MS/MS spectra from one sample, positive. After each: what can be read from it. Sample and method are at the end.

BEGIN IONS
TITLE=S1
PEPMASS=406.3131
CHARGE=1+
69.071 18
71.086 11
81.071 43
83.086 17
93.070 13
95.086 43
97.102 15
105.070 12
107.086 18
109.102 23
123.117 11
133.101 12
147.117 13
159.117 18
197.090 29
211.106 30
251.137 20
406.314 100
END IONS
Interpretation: Small ions: 147.117 C11H15+, 133.101 C10H13+, 123.117 C9H15+, 109.102 C8H13+, 107.086 C8H11+, 105.070 C8H9+, 97.102 C7H13+, 95.086 C7H11+, 93.070 C7H9+, 83.086 C6H11+, 81.071 C6H9+, 71.086 C5H11+, 69.071 C5H9+. Ranked ion formulas (unconfirmed): C21H44NO6+ 0.27. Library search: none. tR 17.0 min.

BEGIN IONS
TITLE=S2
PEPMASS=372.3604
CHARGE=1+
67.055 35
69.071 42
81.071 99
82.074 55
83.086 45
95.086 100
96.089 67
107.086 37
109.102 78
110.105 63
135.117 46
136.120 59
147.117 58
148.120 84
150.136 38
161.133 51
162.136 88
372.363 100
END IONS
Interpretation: Small ions: 161.133 C12H17+, 147.117 C11H15+, 135.117 C10H15+, 109.102 C8H13+, 107.086 C8H11+, 95.086 C7H11+, 83.086 C6H11+, 81.071 C6H9+, 69.071 C5H9+, 67.055 C5H7+. No formula scored well. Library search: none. tR 16.9 min.

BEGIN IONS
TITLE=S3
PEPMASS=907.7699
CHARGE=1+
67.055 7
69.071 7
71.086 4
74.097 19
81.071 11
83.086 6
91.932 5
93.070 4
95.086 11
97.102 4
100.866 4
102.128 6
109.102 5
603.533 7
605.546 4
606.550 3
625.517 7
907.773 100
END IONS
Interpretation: Composition C57H104NaO6+; not identified further. Likely class: Glycerolipids. tR 16.8 min.
Assigned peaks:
- m/z 907.773 C57H104NaO6+ precursor
- m/z 605.546 C37H74NaO4+
- m/z 109.102 C8H13+
- m/z 97.102 C7H13+
- m/z 95.086 C7H11+
- m/z 93.070 C7H9+
- m/z 83.086 C6H11+
- m/z 81.071 C6H9+
- m/z 71.086 C5H11+
- m/z 69.071 C5H9+
- m/z 67.055 C5H7+

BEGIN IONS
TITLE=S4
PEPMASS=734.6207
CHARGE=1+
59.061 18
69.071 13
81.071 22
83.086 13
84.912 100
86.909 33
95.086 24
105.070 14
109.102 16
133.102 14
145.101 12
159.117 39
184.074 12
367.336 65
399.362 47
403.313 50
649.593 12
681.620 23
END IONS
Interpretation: Small ions: 145.101 C11H13+, 133.102 C10H13+, 109.102 C8H13+, 105.070 C8H9+, 95.086 C7H11+, 83.086 C6H11+, 81.071 C6H9+, 69.071 C5H9+, 59.061 C2H7N2+. No formula scored well. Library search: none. tR 17.0 min.

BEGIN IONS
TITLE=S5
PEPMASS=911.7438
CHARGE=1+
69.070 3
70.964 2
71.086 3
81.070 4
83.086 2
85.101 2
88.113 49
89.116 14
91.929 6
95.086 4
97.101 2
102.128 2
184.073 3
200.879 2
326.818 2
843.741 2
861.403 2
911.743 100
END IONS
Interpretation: Composition C56H104KO6+; not identified further. Another ion of the same compound would help confirm this. tR 16.9 min.

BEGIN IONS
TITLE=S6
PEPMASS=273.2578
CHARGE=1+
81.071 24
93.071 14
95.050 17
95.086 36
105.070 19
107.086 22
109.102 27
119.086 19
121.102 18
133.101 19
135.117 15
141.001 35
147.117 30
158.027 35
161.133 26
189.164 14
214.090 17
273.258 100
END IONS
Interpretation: Ion formula probably C20H33+. tR 17.0 min.
Assigned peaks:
- m/z 273.258 C20H33+ precursor
- m/z 189.164 C14H21+ (C6H12 lost)
- m/z 161.133 C12H17+ (C8H16 lost)
- m/z 147.117 C11H15+ (C9H18 lost)
- m/z 135.117 C10H15+ (C10H18 lost)
- m/z 133.101 C10H13+ (C10H20 lost)
- m/z 121.102 C9H13+ (C11H20 lost)
- m/z 119.086 C9H11+ (C11H22 lost)
- m/z 109.102 C8H13+ (C12H20 lost)
- m/z 107.086 C8H11+ (C12H22 lost)
- m/z 105.070 C8H9+ (C12H24 lost)
- m/z 95.086 C7H11+ (C13H22 lost)
- m/z 93.071 C7H9+ (C13H24 lost)
- m/z 81.071 C6H9+ (C14H24 lost)

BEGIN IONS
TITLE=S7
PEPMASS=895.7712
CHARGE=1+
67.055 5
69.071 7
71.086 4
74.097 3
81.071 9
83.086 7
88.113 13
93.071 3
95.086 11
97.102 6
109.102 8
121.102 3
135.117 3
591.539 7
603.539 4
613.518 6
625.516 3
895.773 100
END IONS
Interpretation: Ion formula probably C56H104NaO6+. Likely class: Glycerolipids. tR 16.9 min.
Assigned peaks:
- m/z 895.773 C56H104NaO6+ precursor
- m/z 625.516 C39H70NaO4+
- m/z 135.117 C10H15+
- m/z 121.102 C9H13+
- m/z 109.102 C8H13+
- m/z 97.102 C7H13+
- m/z 95.086 C7H11+
- m/z 93.071 C7H9+
- m/z 83.086 C6H11+
- m/z 81.071 C6H9+
- m/z 71.086 C5H11+
- m/z 69.071 C5H9+
- m/z 67.055 C5H7+

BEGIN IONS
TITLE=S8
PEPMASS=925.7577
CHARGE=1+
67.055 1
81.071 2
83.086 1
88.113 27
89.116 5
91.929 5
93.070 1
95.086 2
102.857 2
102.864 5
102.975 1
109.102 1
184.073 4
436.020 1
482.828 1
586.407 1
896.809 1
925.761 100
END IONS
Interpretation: Composition C57H106KO6+; not identified further. Another ion of the same compound would help confirm this. tR 17.1 min.

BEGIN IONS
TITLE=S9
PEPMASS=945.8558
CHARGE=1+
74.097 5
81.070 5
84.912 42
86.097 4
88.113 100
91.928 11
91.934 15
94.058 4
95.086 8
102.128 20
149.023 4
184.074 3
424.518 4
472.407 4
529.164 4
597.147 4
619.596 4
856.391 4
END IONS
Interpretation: Ion formula probably C59H113N2O6+. Another ion of the same compound would help confirm this. tR 17.0 min.
Assigned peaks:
- m/z 102.128 C6H16N+
- m/z 95.086 C7H11+
- m/z 88.113 C5H14N+
- m/z 86.097 C5H12N+
- m/z 81.070 C6H9+
- m/z 74.097 C4H12N+

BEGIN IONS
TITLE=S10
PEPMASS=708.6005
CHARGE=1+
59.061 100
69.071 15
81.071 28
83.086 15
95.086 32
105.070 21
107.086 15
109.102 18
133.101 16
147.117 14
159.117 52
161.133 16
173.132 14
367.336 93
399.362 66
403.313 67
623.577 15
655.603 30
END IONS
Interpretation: Ion formula probably C44H83ClNO3+. tR 17.0 min.
Assigned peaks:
- m/z 367.336 C27H43+
- m/z 173.132 C13H17+
- m/z 161.133 C12H17+
- m/z 159.117 C12H15+
- m/z 147.117 C11H15+
- m/z 133.101 C10H13+
- m/z 109.102 C8H13+
- m/z 107.086 C8H11+
- m/z 105.070 C8H9+
- m/z 95.086 C7H11+
- m/z 83.086 C6H11+
- m/z 81.071 C6H9+
- m/z 69.071 C5H9+

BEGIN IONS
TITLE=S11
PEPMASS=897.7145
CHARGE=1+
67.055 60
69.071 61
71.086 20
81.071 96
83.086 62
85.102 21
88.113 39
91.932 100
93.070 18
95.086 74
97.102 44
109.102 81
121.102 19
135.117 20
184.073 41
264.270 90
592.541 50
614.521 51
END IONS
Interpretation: Small ions: 135.117 C10H15+, 121.102 C9H13+, 109.102 C8H13+, 97.102 C7H13+, 95.086 C7H11+, 93.070 C7H9+, 88.113 C5H14N+, 85.102 C6H13+, 83.086 C6H11+, 81.071 C6H9+, 71.086 C5H11+, 69.071 C5H9+, 67.055 C5H7+. No formula scored well. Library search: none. tR 16.9 min.

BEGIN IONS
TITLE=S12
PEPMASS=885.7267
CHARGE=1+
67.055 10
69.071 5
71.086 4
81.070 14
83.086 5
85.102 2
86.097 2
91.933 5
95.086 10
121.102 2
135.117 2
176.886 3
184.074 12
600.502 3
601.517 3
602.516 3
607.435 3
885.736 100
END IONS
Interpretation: Small ions: 121.102 C9H13+, 95.086 C7H11+, 86.097 C5H12N+, 85.102 C6H13+, 83.086 C6H11+, 81.070 C6H9+, 71.086 C5H11+, 69.071 C5H9+, 67.055 C5H7+. No formula scored well. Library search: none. tR 16.9 min.

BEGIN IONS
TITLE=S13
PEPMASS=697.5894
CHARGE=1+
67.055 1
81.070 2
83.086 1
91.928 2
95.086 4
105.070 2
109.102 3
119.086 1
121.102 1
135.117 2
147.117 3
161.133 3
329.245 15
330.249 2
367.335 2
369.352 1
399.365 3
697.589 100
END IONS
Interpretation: Tentatively the lipid CE 20:3 (C47H78O2, [M+Na]+). tR 17.0 min.
Assigned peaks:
- m/z 697.589 C47H78NaO2+ precursor
- m/z 399.365 C28H47O+
- m/z 329.245 C20H34NaO2+
- m/z 161.133 C12H17+
- m/z 147.117 C11H15+
- m/z 135.117 C10H15+
- m/z 121.102 C9H13+
- m/z 119.086 C9H11+
- m/z 109.102 C8H13+
- m/z 105.070 C8H9+
- m/z 95.086 C7H11+
- m/z 83.086 C6H11+
- m/z 81.070 C6H9+
- m/z 67.055 C5H7+

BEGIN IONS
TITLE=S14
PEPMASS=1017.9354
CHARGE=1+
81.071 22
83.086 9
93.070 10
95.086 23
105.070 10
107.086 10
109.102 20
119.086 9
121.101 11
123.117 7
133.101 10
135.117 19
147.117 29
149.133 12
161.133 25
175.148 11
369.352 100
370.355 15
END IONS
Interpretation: Small ions: 149.133 C11H17+, 147.117 C11H15+, 135.117 C10H15+, 133.101 C10H13+, 123.117 C9H15+, 121.101 C9H13+, 119.086 C9H11+, 109.102 C8H13+, 107.086 C8H11+, 105.070 C8H9+, 95.086 C7H11+, 93.070 C7H9+, 83.086 C6H11+, 81.071 C6H9+. No formula scored well. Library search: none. tR 16.9 min.

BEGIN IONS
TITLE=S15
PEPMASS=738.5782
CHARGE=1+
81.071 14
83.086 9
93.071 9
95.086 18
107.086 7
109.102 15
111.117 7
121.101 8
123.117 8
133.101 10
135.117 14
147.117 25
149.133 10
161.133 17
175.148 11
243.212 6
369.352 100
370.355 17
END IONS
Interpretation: Small ions: 161.133 C12H17+, 149.133 C11H17+, 135.117 C10H15+, 133.101 C10H13+, 123.117 C9H15+, 121.101 C9H13+, 111.117 C8H15+, 109.102 C8H13+, 107.086 C8H11+, 95.086 C7H11+, 93.071 C7H9+, 83.086 C6H11+, 81.071 C6H9+. No formula scored well. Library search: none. tR 16.8 min.

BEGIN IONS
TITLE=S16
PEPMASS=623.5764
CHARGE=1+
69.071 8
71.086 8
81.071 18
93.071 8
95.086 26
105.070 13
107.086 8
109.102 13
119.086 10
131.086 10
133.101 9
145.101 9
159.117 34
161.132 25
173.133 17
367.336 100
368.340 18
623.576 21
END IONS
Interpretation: Ion formula probably C43H75O2+. Likely class: Steroids and steroid derivatives. tR 17.0 min.
Ranked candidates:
- CCCCCCCCCCCCCCCC(=O)OC1CCC2(C)C(=CC=C3C2CCC2(C)C3CCC2C(C)CCCC(C)C)C1 as [M+H]+ (17%)
- CCCCCCCCCCCCCCCC(=O)OC1CCC2(C)C3CCC4(C)C(C(C)CCCC(C)C)CCC4C3CC3OC32C1 as [M+H-H2O]+ (4%)
- something else (79%)
Assigned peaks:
- m/z 623.576 C43H75O2+ precursor
- m/z 367.336 C27H43+
- m/z 173.133 C13H17+
- m/z 161.132 C12H17+
- m/z 159.117 C12H15+
- m/z 145.101 C11H13+
- m/z 133.101 C10H13+
- m/z 131.086 C10H11+
- m/z 119.086 C9H11+
- m/z 109.102 C8H13+
- m/z 107.086 C8H11+
- m/z 105.070 C8H9+
- m/z 95.086 C7H11+
- m/z 93.071 C7H9+
- m/z 81.071 C6H9+
- m/z 71.086 C5H11+
- m/z 69.071 C5H9+

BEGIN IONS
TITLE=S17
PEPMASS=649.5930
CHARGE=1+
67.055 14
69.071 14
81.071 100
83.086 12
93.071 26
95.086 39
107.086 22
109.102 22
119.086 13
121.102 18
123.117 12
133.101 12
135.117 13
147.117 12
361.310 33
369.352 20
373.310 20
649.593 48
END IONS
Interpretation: Tentatively the lipid CE 18:2 (C45H76O2, [M+H]+). tR 16.9 min.
Assigned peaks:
- m/z 649.593 C45H77O2+ precursor
- m/z 373.310 C25H41O2+
- m/z 369.352 C27H45+
- m/z 361.310 C24H41O2+
- m/z 147.117 C11H15+
- m/z 135.117 C10H15+
- m/z 133.101 C10H13+
- m/z 123.117 C9H15+
- m/z 121.102 C9H13+
- m/z 119.086 C9H11+
- m/z 109.102 C8H13+
- m/z 107.086 C8H11+
- m/z 95.086 C7H11+
- m/z 93.071 C7H9+
- m/z 83.086 C6H11+
- m/z 81.071 C6H9+
- m/z 69.071 C5H9+
- m/z 67.055 C5H7+

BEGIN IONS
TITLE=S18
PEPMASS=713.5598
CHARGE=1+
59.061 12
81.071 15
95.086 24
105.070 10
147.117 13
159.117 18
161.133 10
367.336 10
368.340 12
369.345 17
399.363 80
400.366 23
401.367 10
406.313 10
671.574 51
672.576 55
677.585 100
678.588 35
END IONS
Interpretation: Ion formula probably C47H78KO2+. Another ion of the same compound would help confirm this. tR 17.0 min.

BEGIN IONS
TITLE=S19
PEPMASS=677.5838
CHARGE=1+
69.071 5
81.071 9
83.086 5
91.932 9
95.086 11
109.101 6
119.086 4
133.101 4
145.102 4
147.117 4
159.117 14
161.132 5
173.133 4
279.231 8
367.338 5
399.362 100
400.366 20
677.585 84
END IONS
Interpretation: Ion formula probably C44H78NaO3+. tR 17.0 min.
Assigned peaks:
- m/z 677.585 C44H78NaO3+ precursor
- m/z 279.231 C16H32NaO2+
- m/z 161.132 C12H17+
- m/z 159.117 C12H15+
- m/z 147.117 C11H15+
- m/z 145.102 C11H13+
- m/z 133.101 C10H13+
- m/z 119.086 C9H11+
- m/z 109.101 C8H13+
- m/z 95.086 C7H11+
- m/z 83.086 C6H11+
- m/z 81.071 C6H9+
- m/z 69.071 C5H9+

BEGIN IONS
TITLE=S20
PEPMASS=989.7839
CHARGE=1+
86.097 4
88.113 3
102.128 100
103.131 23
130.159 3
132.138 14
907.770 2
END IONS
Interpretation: Small ions: 132.138 C7H18NO+, 102.128 C6H16N+. No formula scored well. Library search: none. tR 16.8 min.

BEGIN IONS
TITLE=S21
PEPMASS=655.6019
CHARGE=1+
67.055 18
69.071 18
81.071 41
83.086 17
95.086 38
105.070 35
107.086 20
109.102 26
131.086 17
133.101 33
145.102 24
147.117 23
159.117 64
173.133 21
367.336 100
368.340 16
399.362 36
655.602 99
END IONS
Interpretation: Ion C44H79O3+, likely [M+H]+ of C44H78O3; structure open. tR 17.0 min.
Assigned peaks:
- m/z 655.602 C44H79O3+ precursor
- m/z 399.362 C28H47O+
- m/z 367.336 C27H43+
- m/z 173.133 C13H17+
- m/z 159.117 C12H15+
- m/z 147.117 C11H15+
- m/z 145.102 C11H13+
- m/z 133.101 C10H13+
- m/z 131.086 C10H11+
- m/z 109.102 C8H13+
- m/z 107.086 C8H11+
- m/z 105.070 C8H9+
- m/z 95.086 C7H11+
- m/z 83.086 C6H11+
- m/z 81.071 C6H9+
- m/z 69.071 C5H9+
- m/z 67.055 C5H7+

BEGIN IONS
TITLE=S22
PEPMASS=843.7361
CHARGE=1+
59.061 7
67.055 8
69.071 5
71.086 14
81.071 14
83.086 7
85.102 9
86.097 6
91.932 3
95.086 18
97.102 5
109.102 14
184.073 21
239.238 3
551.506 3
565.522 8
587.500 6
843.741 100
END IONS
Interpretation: Small ions: 109.102 C8H13+, 97.102 C7H13+, 95.086 C7H11+, 86.097 C5H12N+, 85.102 C6H13+, 83.086 C6H11+, 81.071 C6H9+, 71.086 C5H11+, 69.071 C5H9+, 67.055 C5H7+, 59.061 C2H7N2+. No formula scored well. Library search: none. tR 16.9 min.

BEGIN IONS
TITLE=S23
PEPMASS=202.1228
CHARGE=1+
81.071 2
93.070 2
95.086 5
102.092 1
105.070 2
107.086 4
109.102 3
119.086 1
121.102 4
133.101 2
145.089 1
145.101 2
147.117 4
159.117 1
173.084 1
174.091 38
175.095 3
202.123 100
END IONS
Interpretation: Ion C13H16NO+, likely [M+H]+ of C13H15NO; structure open. tR 17.0 min.
Ranked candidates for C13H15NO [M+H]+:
- 6-ethoxy-2,4-dimethylquinoline, CCOc1ccc2nc(C)cc(C)c2c1 (45%)
- something else (55%)
Assigned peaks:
- m/z 202.123 C13H16NO+ precursor
- m/z 174.091 C11H12NO+ (C2H4 lost)
- m/z 147.117 C11H15+ (C2HNO lost)
- m/z 133.101 C10H13+ (C3H3NO lost)
- m/z 121.102 C9H13+ (C4H3NO lost)
- m/z 109.102 C8H13+ (C5H3NO lost)
- m/z 107.086 C8H11+ (C5H5NO lost)
- m/z 105.070 C8H9+ (C5H7NO lost)
- m/z 95.086 C7H11+ (C6H5NO lost)
- m/z 93.070 C7H9+ (C6H7NO lost)
- m/z 81.071 C6H9+ (C7H7NO lost)

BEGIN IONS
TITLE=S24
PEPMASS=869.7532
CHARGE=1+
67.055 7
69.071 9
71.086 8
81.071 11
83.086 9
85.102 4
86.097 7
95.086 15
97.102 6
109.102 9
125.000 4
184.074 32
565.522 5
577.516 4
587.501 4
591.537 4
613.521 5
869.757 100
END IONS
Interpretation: Small ions: 109.102 C8H13+, 97.102 C7H13+, 95.086 C7H11+, 86.097 C5H12N+, 85.102 C6H13+, 83.086 C6H11+, 81.071 C6H9+, 71.086 C5H11+, 69.071 C5H9+, 67.055 C5H7+. No formula scored well. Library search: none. tR 16.9 min.

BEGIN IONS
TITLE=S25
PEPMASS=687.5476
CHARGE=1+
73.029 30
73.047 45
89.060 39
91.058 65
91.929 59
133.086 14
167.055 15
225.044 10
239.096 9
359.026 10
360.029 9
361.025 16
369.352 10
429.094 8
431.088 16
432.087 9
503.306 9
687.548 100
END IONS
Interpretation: Small ions: 89.060 C4H9O2+, 73.029 C3H5O2+. Possible markers: 89.060 (polyethylene glycol unit). No formula scored well. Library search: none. tR 16.9 min.

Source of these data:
Organism or sample type: Homo sapiens
Acquired on: Q-Exactive
Preparation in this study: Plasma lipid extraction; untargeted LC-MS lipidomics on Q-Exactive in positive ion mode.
Material: plasma
Method: positive mode LC-MS, Q-Exactive
Clinical group: normal control
Study: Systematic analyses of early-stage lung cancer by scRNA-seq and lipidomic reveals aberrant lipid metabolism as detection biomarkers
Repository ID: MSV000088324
